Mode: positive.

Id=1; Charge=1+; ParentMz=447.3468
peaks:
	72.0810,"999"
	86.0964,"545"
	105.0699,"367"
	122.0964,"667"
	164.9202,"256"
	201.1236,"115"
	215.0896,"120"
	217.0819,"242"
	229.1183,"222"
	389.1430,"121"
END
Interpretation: Low-mass fragments fit 122.0964 C8H12N+, 105.0699 C8H9+, 86.0964 C5H12N+, 72.0810 C4H10N+. Formula: undetermined. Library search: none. RT = 0.7 min

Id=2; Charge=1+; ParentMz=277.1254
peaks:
	126.0550,"164"
	232.1181,"75"
	249.0648,"46"
	259.1151,"999" C10H20NaO6+ loss of H2O
	260.1185,"52"
	277.1255,"792" precursor
END
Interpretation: Best ion formula, uncertain: C10H22NaO7+. Another ion of the same compound would help confirm this. RT = 0.8 min

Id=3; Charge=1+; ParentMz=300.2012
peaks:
	87.0442,"999" C4H7O2+
	89.0598,"167" C4H9O2+
	122.0576,"50"
	131.0703,"215" C6H11O3+
	133.0860,"88"
	180.8943,"50"
	219.1229,"345" C10H19O5+ loss of C2H11NO2
	237.1333,"138" C10H21O6+ loss of C2H9NO
	255.0978,"46"
	283.1740,"55" C12H27O7+ loss of NH3
END
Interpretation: Tentatively Hexaethylene glycol, OCCOCCOCCOCCOCCOCCO (C12H26O7, [M+NH4]+). RT = 0.6 min.
Ranked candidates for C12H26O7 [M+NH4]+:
- Hexaethylene glycol, OCCOCCOCCOCCOCCOCCO: 59%
- something else: 41%

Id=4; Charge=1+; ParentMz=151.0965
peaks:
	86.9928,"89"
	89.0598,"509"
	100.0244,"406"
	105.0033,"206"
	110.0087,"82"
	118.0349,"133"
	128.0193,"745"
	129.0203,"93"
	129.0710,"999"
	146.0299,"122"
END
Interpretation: The ion is C6H15O4+. Some main peaks are unassigned, so the spectrum may be mixed. RT = 0.6 min

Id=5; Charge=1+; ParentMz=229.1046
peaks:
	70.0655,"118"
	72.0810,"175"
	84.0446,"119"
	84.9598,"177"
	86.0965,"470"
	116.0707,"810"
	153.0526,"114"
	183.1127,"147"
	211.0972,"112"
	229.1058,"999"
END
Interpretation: Low-mass fragments fit 86.0965 C5H12N+, 84.0446 C4H6NO+, 72.0810 C4H10N+, 70.0655 C4H8N+. Formula: undetermined. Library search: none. RT = 0.9 min

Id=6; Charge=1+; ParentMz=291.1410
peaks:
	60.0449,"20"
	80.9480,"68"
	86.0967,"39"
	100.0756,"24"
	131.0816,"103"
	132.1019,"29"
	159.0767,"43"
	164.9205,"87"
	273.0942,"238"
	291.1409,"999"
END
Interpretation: Low-mass fragments fit 132.1019 C6H14NO2+, 131.0816 C5H11N2O2+, 86.0967 C5H12N+, 60.0449 C2H6NO+. Formula: undetermined. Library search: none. RT = 0.8 min

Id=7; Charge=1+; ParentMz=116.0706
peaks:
	57.0340,"119" C3H5O+ loss of C2H5NO
	69.0338,"135" C4H5O+ loss of CH5NO
	72.0282,"96"
	74.9312,"88"
	81.0336,"100" C5H5O+ loss of H2O + NH3
	85.0285,"999" C4H5O2+ loss of CH5N
	98.0601,"125" C5H8NO+ loss of H2O
	100.0243,"111"
	109.0285,"151"
	116.0707,"777" precursor
END
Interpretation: Likely formula C5H9NO2 ([M+H]+, ion C5H10NO2+). RT = 0.8 min

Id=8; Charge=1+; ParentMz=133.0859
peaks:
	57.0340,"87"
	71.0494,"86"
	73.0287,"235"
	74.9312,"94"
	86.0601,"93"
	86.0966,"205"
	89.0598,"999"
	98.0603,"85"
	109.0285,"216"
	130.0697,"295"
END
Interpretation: Low-mass fragments fit 89.0598 C4H9O2+, 86.0601 C4H8NO+, 73.0287 C3H5O2+, 71.0494 C4H7O+, 57.0340 C3H5O+. Formula: undetermined. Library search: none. RT = 0.6 min

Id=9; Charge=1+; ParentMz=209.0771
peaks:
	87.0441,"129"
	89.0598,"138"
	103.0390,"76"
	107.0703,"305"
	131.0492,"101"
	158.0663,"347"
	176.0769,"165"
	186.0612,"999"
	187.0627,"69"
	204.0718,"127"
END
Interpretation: Low-mass fragments fit 107.0703 C4H11O3+, 103.0390 C4H7O3+, 89.0598 C4H9O2+, 87.0441 C4H7O2+. Formula: undetermined. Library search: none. RT = 0.6 min

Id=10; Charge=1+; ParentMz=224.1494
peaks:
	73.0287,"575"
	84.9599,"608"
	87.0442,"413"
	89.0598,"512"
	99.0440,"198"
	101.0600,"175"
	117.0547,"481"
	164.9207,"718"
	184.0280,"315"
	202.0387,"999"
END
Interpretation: The ion is C9H22NO5+. This scan alone may not settle the call. RT = 0.7 min

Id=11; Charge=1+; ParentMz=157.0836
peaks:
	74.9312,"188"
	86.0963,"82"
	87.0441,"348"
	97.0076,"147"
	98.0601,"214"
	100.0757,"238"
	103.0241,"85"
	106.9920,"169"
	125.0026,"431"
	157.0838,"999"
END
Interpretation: Low-mass fragments fit 100.0757 C5H10NO+, 98.0601 C5H8NO+, 87.0441 C4H7O2+. Formula: undetermined. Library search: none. RT = 0.6 min

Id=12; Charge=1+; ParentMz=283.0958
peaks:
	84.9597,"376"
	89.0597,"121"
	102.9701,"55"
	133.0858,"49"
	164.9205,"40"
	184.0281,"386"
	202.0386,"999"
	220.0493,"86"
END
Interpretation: Reads as calcium adduct ion (CaC11H19N2O4+). RT = 0.5 min

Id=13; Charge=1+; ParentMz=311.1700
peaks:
	73.0287,"744" C3H5O2+
	80.9480,"128"
	82.9450,"31"
	87.0442,"60" C4H7O2+
	89.0598,"999" C4H9O2+
	133.0860,"479"
	164.9200,"116"
	177.1121,"99" C8H17O4+
	283.1750,"80" C12H27O7+ loss of CO
END
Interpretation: [M+H]+ of C13H26O8; a weak lead is O=COCCOCCOCCOCCOCCOCCO or something close to it. RT = 0.8 min.
Ranked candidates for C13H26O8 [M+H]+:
- O=COCCOCCOCCOCCOCCOCCO: 40%
- something else: 60%

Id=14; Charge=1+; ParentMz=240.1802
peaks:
	89.0597,"669" C4H9O2+
	107.0702,"68" C4H11O3+ (*OCCOCCO)
	133.0859,"363"
	151.0966,"55" C6H15O4+ (*OCCOCCOCCO)
	177.1120,"73" C8H17O4+ loss of C2H9NO
	195.1227,"999" C8H19O5+ loss of C2H7N
	196.1261,"52"
END
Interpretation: Likely 3,6,9,12-Tetraoxatetradecan-1-ol, CCOCCOCCOCCOCCO (C10H22O5, [M+NH4]+). Likely class: Organooxygen compounds. RT = 0.5 min.
Ranked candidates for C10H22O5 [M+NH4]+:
- 3,6,9,12-Tetraoxatetradecan-1-ol, CCOCCOCCOCCOCCO: 73%
- something else: 27%

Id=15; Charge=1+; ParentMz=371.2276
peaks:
	87.0441,"39"
	89.0598,"999" C4H9O2+ (*CCOCCO)
	133.0859,"516"
	177.1121,"111" C8H17O4+ (*CCOCCOCCOCCO)
END
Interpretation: Likely Octaethylene glycol, OCCOCCOCCOCCOCCOCCOCCOCCO (C16H34O9, [M+H]+). Likely class: Organooxygen compounds. RT = 0.6 min.
Ranked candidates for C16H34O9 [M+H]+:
- Octaethylene glycol, OCCOCCOCCOCCOCCOCCOCCOCCO: 73%
- something else: 27%

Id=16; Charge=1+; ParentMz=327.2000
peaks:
	80.9480,"32"
	87.0442,"53" C4H7O2+
	89.0598,"999" C4H9O2+ (*CCOCCO)
	133.0860,"537"
	177.1124,"102" C8H17O4+ (*CCOCCOCCOCCO)
	283.1757,"45" C12H27O7+ loss of C2H4O
	327.2002,"44" precursor
END
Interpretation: Likely heptaethylene glycol, OCCOCCOCCOCCOCCOCCOCCO (C14H30O8, [M+H]+). RT = 0.7 min.
Ranked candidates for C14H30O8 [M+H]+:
- heptaethylene glycol, OCCOCCOCCOCCOCCOCCOCCO: 73%
- something else: 27%

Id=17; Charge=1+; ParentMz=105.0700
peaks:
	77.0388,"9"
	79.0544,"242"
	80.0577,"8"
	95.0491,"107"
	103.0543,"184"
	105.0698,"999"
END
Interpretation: The ion is C8H9+. RT = 0.7 min

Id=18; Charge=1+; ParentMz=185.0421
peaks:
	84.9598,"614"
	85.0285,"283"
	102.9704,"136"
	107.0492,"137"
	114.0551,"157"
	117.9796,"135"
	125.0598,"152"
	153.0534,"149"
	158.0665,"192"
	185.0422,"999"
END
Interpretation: Likely formula C6H10O5 ([M+Na]+, ion C6H10NaO5+). Some main peaks are unassigned, so the spectrum may be mixed. RT = 0.8 min

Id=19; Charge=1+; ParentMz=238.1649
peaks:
	64.0164,"49"
	72.0814,"58"
	87.0442,"436" C4H7O2+
	88.0394,"83"
	89.0598,"999" C4H9O2+
	107.0704,"182" C4H11O3+
	120.0807,"132"
	133.0860,"442"
	158.0663,"111"
	180.8942,"116"
END
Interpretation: The ion is C10H24NO5+. This scan alone may not settle the call. RT = 0.7 min.
Ranked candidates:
- 15-Crown-5, C1COCCOCCOCCOCCO1 as [M+NH4]+: 17%
- 2-[2-[2-(2-ethenoxyethoxy)ethoxy]ethoxy]ethanol, C=COCCOCCOCCOCCO as [M+NH4]+: 16%
- 2-[2-[2-[2-(2-aminoethoxy)ethoxy]ethoxy]ethoxy]ethanol, NCCOCCOCCOCCOCCO as [M+H]+: 9%
- something else: 58%

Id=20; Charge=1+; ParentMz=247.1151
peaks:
	84.9599,"12"
	96.0443,"27"
	140.0706,"281"
	173.0785,"215" C6H14NaO4+ loss of C3H6O2
	200.9233,"14"
	202.1074,"152"
	215.0892,"243" C8H16NaO5+ loss of CH4O
	224.9325,"20"
	229.1049,"52" C9H18NaO5+ loss of H2O
	247.1152,"999" precursor
END
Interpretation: Best ion formula, uncertain: C9H20NaO6+. This scan alone may not settle the call. RT = 0.8 min

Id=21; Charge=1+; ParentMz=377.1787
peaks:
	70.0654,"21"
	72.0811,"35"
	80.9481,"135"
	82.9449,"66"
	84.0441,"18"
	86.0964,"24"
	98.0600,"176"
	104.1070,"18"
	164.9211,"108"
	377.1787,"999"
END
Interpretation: Low-mass fragments fit 104.1070 C5H14NO+, 86.0964 C5H12N+, 84.0441 C4H6NO+, 72.0811 C4H10N+, 70.0654 C4H8N+. Formula: undetermined. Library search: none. RT = 0.9 min

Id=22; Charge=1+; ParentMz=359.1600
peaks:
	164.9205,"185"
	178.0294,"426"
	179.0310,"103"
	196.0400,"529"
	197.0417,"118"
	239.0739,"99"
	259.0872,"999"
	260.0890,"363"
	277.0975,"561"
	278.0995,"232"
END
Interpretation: Ranked ion formulas (unconfirmed): C19H23N2O5+ (59% of fragment height). If right, neutral C19H22N2O5, [M+H]+. If C19H23N2O5+: assigned ions: 277.0975 C17H13N2O2+, 259.0872 C17H11N2O+. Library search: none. RT = 0.5 min

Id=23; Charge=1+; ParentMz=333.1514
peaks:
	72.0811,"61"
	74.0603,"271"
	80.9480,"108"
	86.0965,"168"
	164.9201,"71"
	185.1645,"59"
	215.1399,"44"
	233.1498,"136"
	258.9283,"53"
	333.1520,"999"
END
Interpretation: Low-mass fragments fit 86.0965 C5H12N+, 74.0603 C3H8NO+, 72.0811 C4H10N+. Formula: undetermined. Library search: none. RT = 0.8 min

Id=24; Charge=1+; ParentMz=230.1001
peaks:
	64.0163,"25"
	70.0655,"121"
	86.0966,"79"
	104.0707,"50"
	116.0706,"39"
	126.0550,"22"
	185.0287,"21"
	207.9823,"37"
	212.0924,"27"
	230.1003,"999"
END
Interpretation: Low-mass fragments fit 116.0706 C5H10NO2+, 104.0707 C4H10NO2+, 86.0966 C5H12N+, 70.0655 C4H8N+. Formula: undetermined. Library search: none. RT = 0.8 min

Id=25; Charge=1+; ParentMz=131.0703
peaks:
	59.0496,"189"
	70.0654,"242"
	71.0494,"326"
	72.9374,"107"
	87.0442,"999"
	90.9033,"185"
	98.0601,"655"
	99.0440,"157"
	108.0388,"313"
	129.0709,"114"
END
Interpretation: Precursor loses CH4O to 99.0440, C2H4O2 to 71.0494. Low-mass fragments fit 87.0442 C4H7O2+, 71.0494 C4H7O+, 70.0654 C4H8N+, 59.0496 C3H7O+. Formula: undetermined. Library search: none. RT = 0.8 min

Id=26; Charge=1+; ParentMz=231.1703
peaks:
	72.0811,"307" C4H10N+
	86.0965,"999" C5H12N+
	126.0550,"213" C6H8NO2+
	129.0037,"46"
	147.0140,"80"
	185.0295,"71"
	199.0578,"440"
	207.9822,"54"
	208.9549,"107"
	231.1691,"57" precursor
END
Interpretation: Likely formula C11H22N2O3 ([M+H]+, ion C11H23N2O3+). Likely class: Carboxylic acids and derivatives. RT = 0.9 min

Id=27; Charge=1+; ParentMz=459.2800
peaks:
	87.0442,"77" C4H7O2+
	89.0598,"999" C4H9O2+
	133.0860,"571"
	177.1124,"112" C8H17O4+
	267.0300,"41"
END
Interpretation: Tentatively decaethylene glycol, OCCOCCOCCOCCOCCOCCOCCOCCOCCOCCO (C20H42O11, [M+H]+). Likely class: Organooxygen compounds. RT = 0.7 min.
Ranked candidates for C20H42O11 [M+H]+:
- decaethylene glycol, OCCOCCOCCOCCOCCOCCOCCOCCOCCOCCO: 67%
- something else: 33%

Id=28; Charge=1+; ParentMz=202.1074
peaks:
	84.9598,"88"
	96.0444,"180" C5H6NO+
	100.0243,"174"
	114.0550,"169" C5H8NO2+ loss of C4H8O2
	118.0349,"50"
	125.0598,"40" C7H9O2+ loss of C2H7NO2
	140.0706,"999" C7H10NO2+ loss of C2H6O2
	179.9812,"152"
	197.9918,"154"
	202.1073,"92" precursor
END
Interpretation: Best ion formula, uncertain: C9H16NO4+. RT = 0.9 min

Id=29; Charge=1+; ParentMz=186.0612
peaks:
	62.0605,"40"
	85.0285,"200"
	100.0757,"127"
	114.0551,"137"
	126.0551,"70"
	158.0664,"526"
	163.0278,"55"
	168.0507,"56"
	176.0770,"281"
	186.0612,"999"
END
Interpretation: Precursor loses H2O to 168.0507, CO to 158.0664. Formula: undetermined. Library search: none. RT = 0.6 min

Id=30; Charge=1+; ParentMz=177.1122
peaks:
	71.0494,"101" C4H7O+
	73.0287,"772" C3H5O2+
	80.9481,"109"
	87.0442,"86" C4H7O2+ loss of C4H10O2
	89.0598,"255" C4H9O2+ loss of C4H8O2
	115.0754,"999" C6H11O2+ loss of C2H6O2
	128.9508,"257"
	135.9455,"109"
	146.9613,"145"
	148.0968,"148"
END
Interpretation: Likely formula C8H16O4 ([M+H]+, ion C8H17O4+). RT = 0.9 min

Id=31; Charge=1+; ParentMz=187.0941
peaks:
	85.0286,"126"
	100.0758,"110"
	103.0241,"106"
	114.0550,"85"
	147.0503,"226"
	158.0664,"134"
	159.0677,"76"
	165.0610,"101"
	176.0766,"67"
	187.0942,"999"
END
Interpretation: Low-mass fragments fit 114.0550 C5H8NO2+. Formula: undetermined. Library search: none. RT = 0.7 min

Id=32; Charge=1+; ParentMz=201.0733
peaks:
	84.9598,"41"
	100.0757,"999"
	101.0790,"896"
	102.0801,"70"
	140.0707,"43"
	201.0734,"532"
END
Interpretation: Best ion formula, uncertain: C7H14NaO5+. Another ion of the same compound would help confirm this. Some main peaks are unassigned, so the spectrum may be mixed. RT = 0.7 min

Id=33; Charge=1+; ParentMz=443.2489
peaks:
	70.0655,"45"
	73.0287,"999" C3H5O2+
	80.9480,"180"
	82.9452,"33"
	87.0439,"39"
	89.0598,"904" C4H9O2+
	129.1022,"36"
	133.0860,"440"
	164.9208,"42"
	177.1127,"41" C8H17O4+
END
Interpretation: Likely formula C19H38O11 ([M+H]+, ion C19H39O11+). RT = 0.9 min.
Ranked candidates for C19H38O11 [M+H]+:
- O=COCCOCCOCCOCCOCCOCCOCCOCCOCCO (in silico): 17%
- O=C(O)CCOCCOCCOCCOCCOCCOCCOCCOCCO: 5%
- something else: 78%

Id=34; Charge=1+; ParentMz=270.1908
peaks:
	87.0442,"613" C4H7O2+
	89.0598,"715" C4H9O2+
	103.0390,"999" C4H7O3+
	121.0860,"271" C5H13O3+
	131.0704,"267" C6H11O3+
	133.0860,"532"
	175.0966,"833" C8H15O4+ loss of C3H13NO2
	207.1230,"306" C9H19O5+ loss of C2H9NO
	235.1178,"217"
	253.1281,"333"
END
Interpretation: Likely formula C11H24O6 ([M+NH4]+, ion C11H28NO6+). RT = 0.8 min

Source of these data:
Source given for the study: environmental samples
Mass spectrometer: Q Exactive
Preparation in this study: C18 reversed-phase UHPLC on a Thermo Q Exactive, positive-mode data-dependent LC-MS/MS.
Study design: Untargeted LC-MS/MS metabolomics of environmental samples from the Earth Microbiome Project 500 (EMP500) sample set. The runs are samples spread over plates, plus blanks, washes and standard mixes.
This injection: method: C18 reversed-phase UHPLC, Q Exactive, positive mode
Dataset: EMP 500 Metabolomics
Repository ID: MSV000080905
